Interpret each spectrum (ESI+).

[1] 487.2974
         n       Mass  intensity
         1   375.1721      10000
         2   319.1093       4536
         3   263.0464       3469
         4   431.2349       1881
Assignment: [M+H]+ of C29H43O4P; best candidate, uncertain: CC(C)(C)c1cc2c(c(C(C)(C)C)c1)OP(=O)(O)Oc1c(cc(C(C)(C)C)cc1C(C)(C)C)C2. Class: Organic phosphoric acids and derivatives. Retention 5.5 min.
Assigned peaks: m/z 431.2349 C25H36O4P+ (C4H8 lost) | m/z 375.1721 C21H28O4P+ (C8H16 lost) | m/z 319.1093 C17H20O4P+ (C12H24 lost) | m/z 263.0464 C13H12O4P+
Possible structures for C29H43O4P [M+H]+ (probability): CC(C)(C)c1cc2c(c(C(C)(C)C)c1)OP(=O)(O)Oc1c(cc(C(C)(C)C)cc1C(C)(C)C)C2, p=0.54 | CC(C)(C)c1ccc2c(C(C)(C)C)c1Cc1c(C(C)(C)C)ccc(c1C(C)(C)C)OP(=O)(O)O2, p=0.04 | COP1(=O)Oc2c(cc(C(C)(C)C)cc2C(C)(C)C)-c2cc(C(C)(C)C)cc(C(C)(C)C)c2O1, p=0.04 | CC(C)(C)c1cc2c(c(C(C)(C)C)c1)Cc1c(cc(C(C)(C)C)cc1C(C)(C)C)OP(=O)(O)O2, p=0.04 | other, p=0.34

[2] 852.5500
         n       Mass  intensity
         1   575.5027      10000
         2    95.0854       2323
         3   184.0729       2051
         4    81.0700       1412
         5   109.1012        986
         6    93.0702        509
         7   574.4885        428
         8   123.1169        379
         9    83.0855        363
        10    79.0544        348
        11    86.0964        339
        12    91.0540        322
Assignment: Ion formula probably C43H81NO13P+. The selected precursor is its M+2 isotope peak. Retention 5.5 min.

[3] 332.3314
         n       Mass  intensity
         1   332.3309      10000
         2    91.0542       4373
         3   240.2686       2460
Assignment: Benzyl-dimethyl-tetradecylammonium, CCCCCCCCCCCCCC[N+](C)(C)Cc1ccccc1 or a close isomer (C23H42N, [M]+). Class: Benzene and substituted derivatives. Retention 5.6 min.
Assigned peaks: m/z 332.3309 precursor | m/z 240.2686 C16H34N+ (C7H8 lost) | m/z 91.0542 C7H7+
Possible structures for C23H42N [M]+ (probability): Benzyl-dimethyl-tetradecylammonium, CCCCCCCCCCCCCC[N+](C)(C)Cc1ccccc1, p=0.97 | other, p=0.03

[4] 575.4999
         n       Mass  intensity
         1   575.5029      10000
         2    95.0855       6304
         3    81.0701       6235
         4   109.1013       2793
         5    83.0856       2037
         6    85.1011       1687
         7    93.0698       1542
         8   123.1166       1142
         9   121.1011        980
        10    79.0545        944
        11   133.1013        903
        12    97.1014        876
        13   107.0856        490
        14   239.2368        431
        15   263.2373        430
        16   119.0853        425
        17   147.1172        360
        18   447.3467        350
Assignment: Fragments with one fitting formula: 147.1172 C11H15+, 133.1013 C10H13+, 123.1166 C9H15+, 121.1011 C9H13+, 119.0853 C9H11+, 109.1013 C8H13+, 107.0856 C8H11+, 97.1014 C7H13+, 95.0855 C7H11+, 93.0698 C7H9+, 85.1011 C6H13+, 83.0856 C6H11+, 81.0701 C6H9+, 79.0545 C6H7+. Formula candidates: C32H67N2O6+ 0.30. Retention 5.6 min.

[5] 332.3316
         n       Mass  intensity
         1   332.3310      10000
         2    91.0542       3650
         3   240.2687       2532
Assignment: [M]+ of C23H42N; a weak lead is Benzyl-dimethyl-tetradecylammonium, CCCCCCCCCCCCCC[N+](C)(C)Cc1ccccc1 or something close to it. Class: Benzene and substituted derivatives. Retention 5.7 min.
Assigned peaks: m/z 332.3310 precursor | m/z 240.2687 C16H34N+ (C7H8 lost) | m/z 91.0542 C7H7+
Possible structures (probability): Benzyl-dimethyl-tetradecylammonium, CCCCCCCCCCCCCC[N+](C)(C)Cc1ccccc1 as [M]+, p=0.58 | Piptamine(antibiotic), CCCCCCCCCCCCCCCN(C)Cc1ccccc1 as [M+H]+, p=0.05 | N-benzylhexadecan-1-amine, CCCCCCCCCCCCCCCCNCc1ccccc1 as [M+H]+, p=0.04 | other, p=0.33

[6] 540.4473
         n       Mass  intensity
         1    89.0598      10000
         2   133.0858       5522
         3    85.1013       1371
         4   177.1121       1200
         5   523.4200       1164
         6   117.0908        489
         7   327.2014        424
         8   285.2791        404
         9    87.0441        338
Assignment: [M+NH4]+ of C28H58O8; a weak lead is CCCCCCCCCCCCCCOCCOCCOCCOCCOCCOCCOCCO or something close to it. Class: Organooxygen compounds. Retention 5.7 min.
Assigned peaks: m/z 523.4200 C28H59O8+ (NH3 lost) | m/z 327.2014 C14H31O8+ | m/z 285.2791 C18H37O2+ | m/z 117.0908 C6H13O2+ | m/z 85.1013 C6H13+
Possible structures for C28H58O8 [M+NH4]+ (probability): CCCCCCCCCCCCCCOCCOCCOCCOCCOCCOCCOCCO, p=0.51 | other, p=0.49

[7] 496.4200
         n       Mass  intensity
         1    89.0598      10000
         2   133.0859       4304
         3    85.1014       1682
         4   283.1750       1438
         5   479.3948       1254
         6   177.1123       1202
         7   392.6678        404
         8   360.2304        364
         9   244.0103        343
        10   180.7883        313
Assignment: [M+NH4]+ of C26H54O7; a weak lead is 3,6,9,12,15,18-Hexaoxadotriacontan-1-ol, CCCCCCCCCCCCCCOCCOCCOCCOCCOCCOCCO or something close to it. Class: Organooxygen compounds. Retention 5.7 min.
Assigned peaks: m/z 479.3948 C26H55O7+ (NH3 lost) | m/z 283.1750 C12H27O7+ | m/z 85.1014 C6H13+
Possible structures for C26H54O7 [M+NH4]+ (probability): 3,6,9,12,15,18-Hexaoxadotriacontan-1-ol, CCCCCCCCCCCCCCOCCOCCOCCOCCOCCOCCO, p=0.57 | other, p=0.43

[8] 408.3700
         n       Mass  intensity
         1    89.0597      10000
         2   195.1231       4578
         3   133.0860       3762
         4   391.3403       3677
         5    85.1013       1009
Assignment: Ion formula probably C22H50NO5+. Retention 5.7 min.
Assigned peaks: m/z 391.3403 C22H47O5+ (NH3 lost) | m/z 195.1231 C8H19O5+ | m/z 85.1013 C6H13+
Possible structures for C22H46O5 [M+NH4]+ (probability): 2-[2-[2-(2-tetradecoxyethoxy)ethoxy]ethoxy]ethanol, CCCCCCCCCCCCCCOCCOCCOCCOCCO, p=0.33 | other, p=0.67

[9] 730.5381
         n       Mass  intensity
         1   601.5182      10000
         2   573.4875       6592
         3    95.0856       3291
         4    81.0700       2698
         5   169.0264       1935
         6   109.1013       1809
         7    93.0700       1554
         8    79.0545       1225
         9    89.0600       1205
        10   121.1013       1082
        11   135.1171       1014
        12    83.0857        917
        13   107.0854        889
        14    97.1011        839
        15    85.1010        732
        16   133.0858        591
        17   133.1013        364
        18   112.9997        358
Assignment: Ion formula probably C40H77NO8P+. Retention 5.8 min.
Assigned peaks: m/z 601.5182 C39H69O4+ (CH8NO4P lost) | m/z 573.4875 C37H65O4+ (C3H12NO4P lost) | m/z 169.0264 C4H10O5P+ | m/z 135.1171 C10H15+ | m/z 121.1013 C9H13+ | m/z 109.1013 C8H13+ | m/z 107.0854 C8H11+ | m/z 97.1011 C7H13+ | m/z 95.0856 C7H11+ | m/z 93.0700 C7H9+ | m/z 85.1010 C6H13+ | m/z 83.0857 C6H11+ | m/z 81.0700 C6H9+ | m/z 79.0545 C6H7+

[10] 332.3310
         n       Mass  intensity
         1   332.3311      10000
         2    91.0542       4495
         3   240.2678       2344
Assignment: Benzyl-dimethyl-tetradecylammonium, CCCCCCCCCCCCCC[N+](C)(C)Cc1ccccc1 or a close isomer (C23H42N, [M]+). Class: Benzene and substituted derivatives. Retention 5.8 min.
Assigned peaks: m/z 332.3311 precursor | m/z 240.2678 C16H34N+ (C7H8 lost) | m/z 91.0542 C7H7+
Possible structures for C23H42N [M]+ (probability): Benzyl-dimethyl-tetradecylammonium, CCCCCCCCCCCCCC[N+](C)(C)Cc1ccccc1, p=0.97 | other, p=0.03

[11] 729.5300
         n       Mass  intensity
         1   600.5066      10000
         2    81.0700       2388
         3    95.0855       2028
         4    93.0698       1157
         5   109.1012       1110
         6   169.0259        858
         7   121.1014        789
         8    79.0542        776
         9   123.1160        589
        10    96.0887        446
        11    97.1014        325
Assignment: Ion formula probably C40H75NO8P+. The selected precursor is its M+1 isotope peak. Retention 5.8 min.

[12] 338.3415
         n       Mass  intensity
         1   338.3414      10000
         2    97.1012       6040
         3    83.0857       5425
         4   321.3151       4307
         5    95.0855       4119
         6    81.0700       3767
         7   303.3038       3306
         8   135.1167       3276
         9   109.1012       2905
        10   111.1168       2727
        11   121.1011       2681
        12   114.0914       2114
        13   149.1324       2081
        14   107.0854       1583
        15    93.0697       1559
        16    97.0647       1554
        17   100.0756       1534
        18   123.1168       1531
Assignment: Likely formula C22H43NO ([M+H]+, ion C22H44NO+). Class: Fatty Acyls. Retention 6.2 min.
Assigned peaks: m/z 338.3414 precursor | m/z 321.3151 C22H41O+ (NH3 lost) | m/z 303.3038 C22H39+ (H2O + NH3 lost) | m/z 149.1324 C11H17+ (C11H27NO lost) | m/z 135.1167 C10H15+ | m/z 123.1168 C9H15+ | m/z 121.1011 C9H13+ | m/z 114.0914 C6H12NO+ | m/z 111.1168 C8H15+ | m/z 109.1012 C8H13+ | m/z 107.0854 C8H11+ | m/z 100.0756 C5H10NO+ | m/z 97.1012 C7H13+ | m/z 97.0647 C6H9O+ | m/z 95.0855 C7H11+ | m/z 93.0697 C7H9+ | m/z 83.0857 C6H11+ | m/z 81.0700 C6H9+

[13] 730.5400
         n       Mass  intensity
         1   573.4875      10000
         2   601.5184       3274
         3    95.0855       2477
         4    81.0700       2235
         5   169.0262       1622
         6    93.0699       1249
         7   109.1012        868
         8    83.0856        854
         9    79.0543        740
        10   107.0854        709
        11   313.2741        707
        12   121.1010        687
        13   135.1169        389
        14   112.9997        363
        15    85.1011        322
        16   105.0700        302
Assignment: Likely formula C40H73O8P ([M+NH4]+, ion C40H77NO8P+). Class: Glycerophospholipids. Retention 6.7 min.
Assigned peaks: m/z 601.5184 C39H69O4+ (CH8NO4P lost) | m/z 573.4875 C37H65O4+ (C3H12NO4P lost) | m/z 313.2741 C19H37O3+ | m/z 169.0262 C4H10O5P+ | m/z 121.1010 C9H13+ | m/z 109.1012 C8H13+ | m/z 107.0854 C8H11+ | m/z 95.0855 C7H11+ | m/z 93.0699 C7H9+ | m/z 83.0856 C6H11+ | m/z 81.0700 C6H9+ | m/z 79.0543 C6H7+
Possible structures for C40H73O8P [M+NH4]+ (probability): CCC=CCC=CCC=CCCCCCCCCCC(=O)OC(COC(=O)CCCCCCCCCCCCCCC)COP(=O)(O)OC, p=0.10 | CCC=CCC=CCC=CCCCCCCCC(=O)OC(COC(=O)CCCCCCCCCCCCCCC)COP(=O)(O)OCCC (in silico), p=0.05 | CCC=CCC=CCC=CCCCCCCCC(=O)OC(COC(=O)CCCCCCCCCCCCCCCCC)COP(=O)(O)OC, p=0.04 | other, p=0.81

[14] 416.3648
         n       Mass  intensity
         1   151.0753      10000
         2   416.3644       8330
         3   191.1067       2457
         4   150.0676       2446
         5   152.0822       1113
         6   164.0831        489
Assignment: Formula candidates: C24H51NO2P+ 0.10. Retention 6.7 min.

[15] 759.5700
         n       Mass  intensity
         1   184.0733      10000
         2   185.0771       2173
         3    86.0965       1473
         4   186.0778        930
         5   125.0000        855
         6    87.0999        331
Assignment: Probably PC 34:2, C42H80NO8P, as [M+H]+. The selected precursor is its M+1 isotope peak. Retention 6.8 min.

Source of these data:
Sample origin: Cucumis melo
Mass spectrometer: Q Exactive
Study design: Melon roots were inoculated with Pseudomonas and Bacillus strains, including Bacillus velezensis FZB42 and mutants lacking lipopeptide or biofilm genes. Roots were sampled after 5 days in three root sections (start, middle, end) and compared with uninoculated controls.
Run details: material: root, middle section; time: 5 days; treatment: Pseudomonas 1606 plus Bacillus FZB42
Dataset: bacterized roots
Accession: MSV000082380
